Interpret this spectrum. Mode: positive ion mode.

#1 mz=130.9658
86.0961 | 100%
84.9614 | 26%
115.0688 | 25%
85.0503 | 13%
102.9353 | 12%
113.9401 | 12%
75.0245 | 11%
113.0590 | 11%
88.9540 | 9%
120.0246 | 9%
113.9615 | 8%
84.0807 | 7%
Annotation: Neutral losses: NH3 to 113.9401, C2H4 to 102.9353. Retention 49 s.

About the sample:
Mass spectrometer: maXis
Run type: blank
Data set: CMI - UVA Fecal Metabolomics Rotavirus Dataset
Tags: CMI, GNPS, Fecal, Metabolomics
Accession: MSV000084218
